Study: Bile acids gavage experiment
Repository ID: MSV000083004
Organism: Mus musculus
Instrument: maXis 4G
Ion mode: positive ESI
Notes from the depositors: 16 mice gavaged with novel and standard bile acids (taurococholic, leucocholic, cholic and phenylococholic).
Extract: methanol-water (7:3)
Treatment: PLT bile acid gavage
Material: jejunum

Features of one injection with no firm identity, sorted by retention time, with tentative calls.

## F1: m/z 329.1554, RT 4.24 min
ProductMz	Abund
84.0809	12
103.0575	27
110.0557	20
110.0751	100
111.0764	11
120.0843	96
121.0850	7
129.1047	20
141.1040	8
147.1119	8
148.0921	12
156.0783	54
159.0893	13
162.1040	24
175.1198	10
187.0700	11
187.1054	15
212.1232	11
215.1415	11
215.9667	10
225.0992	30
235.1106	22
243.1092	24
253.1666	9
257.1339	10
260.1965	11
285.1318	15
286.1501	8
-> Small ions: 84.0809 C5H10N+.

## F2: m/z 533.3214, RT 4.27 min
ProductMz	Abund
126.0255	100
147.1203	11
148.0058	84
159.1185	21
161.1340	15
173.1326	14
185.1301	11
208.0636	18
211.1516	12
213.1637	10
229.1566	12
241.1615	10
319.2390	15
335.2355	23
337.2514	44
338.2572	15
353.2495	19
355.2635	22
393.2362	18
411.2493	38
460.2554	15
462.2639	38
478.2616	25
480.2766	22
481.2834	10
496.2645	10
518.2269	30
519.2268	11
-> Tentatively Taurocholic acid, CC(CCC(=O)NCCS(=O)(=O)O)C1CCC2C3C(O)CC4CC(O)CCC4(C)C3CC(O)C12C or a related isomer (C26H45NO7S, [M+NH4]+).
Assigned peaks: 480.2766 = C26H42NO5S+ (loss of 2 H2O + NH3); 411.2493 = C21H35N2O6+; 355.2635 = C24H35O2+; 319.2390 = C19H31N2O2+; 241.1615 = C14H25OS+; 229.1566 = C11H21N2O3+; 213.1637 = C16H21+; 211.1516 = C13H23S+; 185.1301 = C9H17N2O2+; 173.1326 = C13H17+; 148.0058 = C4H6NO3S+; 147.1203 = C8H19S+; 126.0255 = C5H6N2S+•
Possible structures for C26H45NO7S [M+NH4]+ (probability): taurohyocholic acid, CC(CCC(=O)NCCS(=O)(=O)O)C1CCC2C3C(O)C(O)C4CC(O)CCC4(C)C3CCC12C: 0.14; CC(CCC(=O)NCCS(=O)(=O)O)C1CCC2C3(O)CCC4CC(O)CCC4(C)C3CC(O)C12C: 0.08; CC(CCC(=O)NCCS(=O)(=O)O)C1CCC2C3C(O)CC4CC(O)CCC4(C)C3(O)CCC12C: 0.04; CC(CCC(=O)NCCS(=O)(=O)O)C1CCC2(O)C3C(O)CC4CC(O)CCC4(C)C3CCC12C: 0.04; Taurocholic acid, CC(CCC(=O)NCCS(=O)(=O)O)C1CCC2C3C(O)CC4CC(O)CCC4(C)C3CC(O)C12C: 0.03; something else: 0.67

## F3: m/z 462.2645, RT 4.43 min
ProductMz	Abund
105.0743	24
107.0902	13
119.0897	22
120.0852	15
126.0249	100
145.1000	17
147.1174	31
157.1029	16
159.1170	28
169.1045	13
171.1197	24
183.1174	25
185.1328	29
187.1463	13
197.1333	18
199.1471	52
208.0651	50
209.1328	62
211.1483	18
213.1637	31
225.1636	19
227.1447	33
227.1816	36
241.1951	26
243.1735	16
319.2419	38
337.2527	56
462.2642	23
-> Tentative composition C26H40NO4S+.
Assigned peaks: 462.2642 = C26H40NO4S+ (precursor); 337.2527 = C24H33O+; 319.2419 = C24H31+; 243.1735 = C17H23O+; 241.1951 = C18H25+; 227.1447 = C16H19O+; 225.1636 = C17H21+; 213.1637 = C16H21+; 211.1483 = C16H19+; 209.1328 = C16H17+; 208.0651 = C7H14NO4S+; 197.1333 = C15H17+; 185.1328 = C14H17+; 183.1174 = C14H15+; 171.1197 = C10H19S+; 169.1045 = C10H17S+; 159.1170 = C12H15+; 147.1174 = C11H15+; 120.0852 = C5H14NS+; 119.0897 = C6H15S+; 105.0743 = C5H13S+

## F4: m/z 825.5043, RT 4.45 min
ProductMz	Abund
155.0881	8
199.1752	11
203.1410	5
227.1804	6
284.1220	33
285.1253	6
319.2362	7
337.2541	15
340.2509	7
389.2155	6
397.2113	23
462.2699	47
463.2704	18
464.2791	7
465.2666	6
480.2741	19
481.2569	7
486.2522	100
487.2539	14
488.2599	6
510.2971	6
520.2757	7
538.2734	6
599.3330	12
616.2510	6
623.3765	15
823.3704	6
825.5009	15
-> Tentative composition C39H69N8O11+. This scan alone may not settle the call.
Assigned peaks: 825.5009 = C39H69N8O11+ (precursor); 599.3330 = C28H47N4O10+; 538.2734 = C21H40N5O11+; 480.2741 = C24H38N3O7+; 464.2791 = C24H38N3O6+; 337.2541 = C24H33O+; 227.1804 = C17H23+

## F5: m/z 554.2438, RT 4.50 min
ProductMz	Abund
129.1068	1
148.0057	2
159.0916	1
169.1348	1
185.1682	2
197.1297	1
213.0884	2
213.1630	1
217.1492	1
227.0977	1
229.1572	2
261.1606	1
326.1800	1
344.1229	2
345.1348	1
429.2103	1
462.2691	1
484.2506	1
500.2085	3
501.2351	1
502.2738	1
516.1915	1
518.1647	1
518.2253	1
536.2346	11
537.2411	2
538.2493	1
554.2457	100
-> Small ions: 169.1348 C9H17N2O+, 159.0916 C10H11N2+.

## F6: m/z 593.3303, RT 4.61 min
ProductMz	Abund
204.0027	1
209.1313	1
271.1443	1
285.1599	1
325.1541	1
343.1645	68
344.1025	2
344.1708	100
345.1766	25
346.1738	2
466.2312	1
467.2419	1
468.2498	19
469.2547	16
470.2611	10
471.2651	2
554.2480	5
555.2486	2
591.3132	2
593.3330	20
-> Ion C33H45N4O6+, likely [M+H]+ of C33H44N4O6; structure open. Likely class: Tetrapyrroles and derivatives.
Assigned peaks: 593.3330 = C33H45N4O6+ (precursor); 468.2498 = C26H34N3O5+; 344.1708 = C14H24N4O6+•; 343.1645 = C19H23N2O4+
Possible structures for C33H44N4O6 [M+H]+ (probability): CCC1=C(C)C(=O)NC1CC1=NC(=Cc2[nH]c(CC3NC(=O)C(CC)C3C)c(C)c2CCC(=O)O)C(CCC(=O)O)=C1C (in silico): 0.12; CCC=C(C)C(Cc1[nH]c(C=C2N=C(CC3NC(=O)C(C)=C3CC)C(C)=C2CCC(=O)O)c(CCC(=O)O)c1C)NC=O: 0.04; something else: 0.84

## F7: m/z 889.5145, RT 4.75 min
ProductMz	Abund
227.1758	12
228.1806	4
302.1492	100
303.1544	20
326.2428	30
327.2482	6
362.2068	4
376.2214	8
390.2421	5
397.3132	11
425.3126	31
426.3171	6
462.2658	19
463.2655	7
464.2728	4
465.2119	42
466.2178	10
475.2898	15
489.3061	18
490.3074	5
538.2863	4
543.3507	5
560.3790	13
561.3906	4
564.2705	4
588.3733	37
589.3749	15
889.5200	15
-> Tentatively CC(C)CC(N)C(=O)NC(CC(C)C)C(=O)NC(C(=O)NC(C(=O)NC(Cc1ccc(O)cc1)C(=O)N1CCCC1C(=O)NC(Cc1c[nH]c2ccccc12)C(=O)O)C(C)C)C(C)C or a related isomer (C47H68N8O9, [M+H]+). Likely class: Polypeptides.
Assigned peaks: 889.5200 = C47H69N8O9+ (precursor); 538.2863 = C25H40N5O8+; 227.1758 = C12H23N2O2+
Possible structures for C47H68N8O9 [M+H]+ (probability): CC(C)CC(N)C(=O)NC(CC(C)C)C(=O)NC(C(=O)NC(C(=O)NC(Cc1ccc(O)cc1)C(=O)N1CCCC1C(=O)NC(Cc1c[nH]c2ccccc12)C(=O)O)C(C)C)C(C)C: 0.65; something else: 0.35

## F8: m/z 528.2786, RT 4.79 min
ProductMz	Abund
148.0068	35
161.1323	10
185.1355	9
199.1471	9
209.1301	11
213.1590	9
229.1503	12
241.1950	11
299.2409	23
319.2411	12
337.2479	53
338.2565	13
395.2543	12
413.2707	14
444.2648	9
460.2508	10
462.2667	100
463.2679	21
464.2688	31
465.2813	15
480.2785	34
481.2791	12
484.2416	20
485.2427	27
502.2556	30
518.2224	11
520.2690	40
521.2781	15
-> Losses from the precursor: CH4S to 480.2785, CH2O2 + H2O to 464.2688. Small ions: 161.1323 C12H17+.

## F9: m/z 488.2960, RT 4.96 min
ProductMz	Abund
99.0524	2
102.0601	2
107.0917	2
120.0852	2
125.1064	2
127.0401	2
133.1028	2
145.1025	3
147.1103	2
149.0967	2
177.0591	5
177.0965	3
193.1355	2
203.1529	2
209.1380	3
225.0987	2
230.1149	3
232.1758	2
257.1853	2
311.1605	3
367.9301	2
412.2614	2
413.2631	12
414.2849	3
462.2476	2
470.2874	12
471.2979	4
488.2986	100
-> Composition C26H43NNaO6+; not identified further.

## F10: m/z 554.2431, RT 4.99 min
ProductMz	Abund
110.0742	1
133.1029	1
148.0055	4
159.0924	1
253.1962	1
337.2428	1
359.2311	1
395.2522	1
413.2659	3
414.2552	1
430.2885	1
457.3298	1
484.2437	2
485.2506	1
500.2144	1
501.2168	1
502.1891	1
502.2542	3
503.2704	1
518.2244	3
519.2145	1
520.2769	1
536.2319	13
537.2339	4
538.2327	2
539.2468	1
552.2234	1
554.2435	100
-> Losses from the precursor: 2 H2O to 518.2244. Small ions: 159.0924 C10H11N2+.

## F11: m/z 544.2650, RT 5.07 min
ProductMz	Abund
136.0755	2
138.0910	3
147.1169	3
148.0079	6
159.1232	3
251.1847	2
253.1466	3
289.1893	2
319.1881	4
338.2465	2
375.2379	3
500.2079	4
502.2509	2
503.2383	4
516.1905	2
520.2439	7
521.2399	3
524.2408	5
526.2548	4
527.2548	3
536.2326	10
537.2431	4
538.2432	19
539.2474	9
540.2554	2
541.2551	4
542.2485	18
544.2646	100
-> Small ions: 147.1169 C11H15+.

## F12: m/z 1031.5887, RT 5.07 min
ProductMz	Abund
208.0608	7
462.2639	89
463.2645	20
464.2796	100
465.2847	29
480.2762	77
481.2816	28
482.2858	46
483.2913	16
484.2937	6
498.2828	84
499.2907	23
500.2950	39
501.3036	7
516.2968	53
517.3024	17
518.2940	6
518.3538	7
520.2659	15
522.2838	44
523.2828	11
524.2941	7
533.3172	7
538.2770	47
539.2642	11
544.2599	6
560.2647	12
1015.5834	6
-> Tentative composition C52H91N2O14S2+.
Assigned peaks: 518.3538 = C27H52NO6S+; 500.2950 = C36H38NO+; 482.2858 = C36H36N+; 464.2796 = C29H38NO4+; 462.2639 = C29H36NO4+; 208.0608 = C10H10NO4+

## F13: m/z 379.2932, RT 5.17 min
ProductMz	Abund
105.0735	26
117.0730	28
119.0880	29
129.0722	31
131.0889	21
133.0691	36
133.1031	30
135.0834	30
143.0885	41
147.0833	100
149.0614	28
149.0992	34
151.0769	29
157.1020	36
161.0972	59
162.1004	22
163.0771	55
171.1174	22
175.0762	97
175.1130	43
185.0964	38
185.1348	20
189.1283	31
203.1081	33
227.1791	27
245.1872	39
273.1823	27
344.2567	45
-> Small ions: 171.1174 C13H15+, 157.1020 C12H13+.

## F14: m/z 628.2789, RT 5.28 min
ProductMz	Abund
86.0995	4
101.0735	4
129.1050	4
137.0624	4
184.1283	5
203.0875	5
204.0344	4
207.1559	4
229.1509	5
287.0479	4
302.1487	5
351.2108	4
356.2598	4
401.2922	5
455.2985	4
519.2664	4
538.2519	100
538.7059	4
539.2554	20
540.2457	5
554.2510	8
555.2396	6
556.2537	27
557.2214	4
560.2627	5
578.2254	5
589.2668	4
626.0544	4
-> Tentative formulas, best first: C34H41F3N3O3S+ (score 0.19, explains 93%).

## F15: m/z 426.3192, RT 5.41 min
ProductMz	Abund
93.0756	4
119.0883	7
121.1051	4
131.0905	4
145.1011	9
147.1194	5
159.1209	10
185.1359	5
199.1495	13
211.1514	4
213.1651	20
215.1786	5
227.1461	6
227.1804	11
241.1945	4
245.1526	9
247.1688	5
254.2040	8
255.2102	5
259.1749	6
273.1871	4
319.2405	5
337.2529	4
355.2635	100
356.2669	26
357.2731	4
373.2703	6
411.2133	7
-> Tentatively cholic acid, CC(CCC(=O)O)C1CCC2C3C(O)CC4CC(O)CCC4(C)C3CC(O)C12C or a related isomer (C24H40O5, [M+NH4]+). This scan alone may not settle the call.
Assigned peaks: 355.2635 = C24H35O2+ (loss of H9NO3); 337.2529 = C24H33O+ (loss of H11NO4); 227.1804 = C17H23+; 213.1651 = C16H21+; 199.1495 = C15H19+; 145.1011 = C11H13+
Possible structures for C24H40O5 [M+NH4]+ (probability): 6a,12a-Dihydroxylithocholic acid, CC(CCC(=O)O)C1CCC2C3CC(O)C4CC(O)CCC4(C)C3CC(O)C12C: 0.12; cholic acid, CC(CCC(=O)O)C1CCC2C3C(O)CC4CC(O)CCC4(C)C3CC(O)C12C: 0.08; 1beta,3alpha,7alpha-Trihydroxy-5beta-cholan-24-oic Acid, CC(CCC(=O)O)C1CCC2C3C(O)CC4CC(O)CC(O)C4(C)C3CCC12C: 0.04; avicholic acid, CC(CCC(=O)O)C1C(O)CC2C3C(O)CC4CC(O)CCC4(C)C3CCC21C: 0.04; CC(CCC(=O)O)C1CCC2C3C(O)CC4CC(O)CCC4(C)C3C(O)CC12C: 0.03; something else: 0.69

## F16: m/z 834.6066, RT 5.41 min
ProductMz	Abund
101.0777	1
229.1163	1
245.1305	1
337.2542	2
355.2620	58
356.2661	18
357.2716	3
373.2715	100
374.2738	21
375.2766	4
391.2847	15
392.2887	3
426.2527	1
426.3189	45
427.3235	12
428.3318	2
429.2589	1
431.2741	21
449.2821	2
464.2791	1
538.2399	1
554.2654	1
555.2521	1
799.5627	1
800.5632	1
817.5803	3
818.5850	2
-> Composition C48H84NO10+; not identified further.

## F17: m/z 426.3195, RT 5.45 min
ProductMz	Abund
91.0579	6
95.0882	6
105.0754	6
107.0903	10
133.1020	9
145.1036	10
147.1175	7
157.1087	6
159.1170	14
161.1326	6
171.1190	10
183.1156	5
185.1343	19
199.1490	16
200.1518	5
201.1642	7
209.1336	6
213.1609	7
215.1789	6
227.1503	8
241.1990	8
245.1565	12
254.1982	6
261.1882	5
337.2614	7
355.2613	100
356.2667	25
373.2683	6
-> Composition C24H44NO5+; not identified further.

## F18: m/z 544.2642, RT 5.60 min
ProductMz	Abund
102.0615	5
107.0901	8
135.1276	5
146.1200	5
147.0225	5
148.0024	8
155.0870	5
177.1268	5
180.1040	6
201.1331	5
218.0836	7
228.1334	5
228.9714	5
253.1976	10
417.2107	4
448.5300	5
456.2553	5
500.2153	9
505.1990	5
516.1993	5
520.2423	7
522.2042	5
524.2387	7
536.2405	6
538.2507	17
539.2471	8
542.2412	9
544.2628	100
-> No confident match or formula.

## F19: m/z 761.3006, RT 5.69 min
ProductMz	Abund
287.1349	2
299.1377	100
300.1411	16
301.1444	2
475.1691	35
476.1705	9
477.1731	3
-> Tentatively Bilirubin glucuronide, C=CC1=C(C)C(=Cc2[nH]c(Cc3[nH]c(C=C4NC(=O)C(C)=C4C=C)c(C)c3CCC(=O)O)c(CCC(=O)OC3OC(C(=O)O)C(O)C(O)C3O)c2C)NC1=O or a related isomer (C39H44N4O12, [M+H]+).
Possible structures for C39H44N4O12 [M+H]+ (probability): Bilirubin glucuronide, C=CC1=C(C)C(=Cc2[nH]c(Cc3[nH]c(C=C4NC(=O)C(C)=C4C=C)c(C)c3CCC(=O)O)c(CCC(=O)OC3OC(C(=O)O)C(O)C(O)C3O)c2C)NC1=O: 0.23; mono(glucosyluronic acid)bilirubin, C=CC1=C(C)C(=Cc2[nH]c(Cc3[nH]c(C=C4NC(=O)C(C)=C4C=C)c(C)c3CCC(=O)OC3OC(C(=O)O)C(O)C(O)C3O)c(CCC(=O)O)c2C)NC1=O: 0.21; C=CC1=C(C)C(=Cc2[nH]c(Cc3[nH]c(C=C4NC(=O)C(C)=C4C=C)c(C)c3CCC(=O)O)c(CCC(=O)OC3C(O)C(O)OC(C(=O)O)C3O)c2C)NC1=O: 0.03; C=CC1=C(C)C(=Cc2[nH]c(Cc3[nH]c(C=C4NC(=O)C(C)=C4C=C)c(C)c3CCC(=O)O)c(CCC(=O)OC3C(O)OC(C(=O)O)C(O)C3O)c2C)NC1=O: 0.03; something else: 0.50
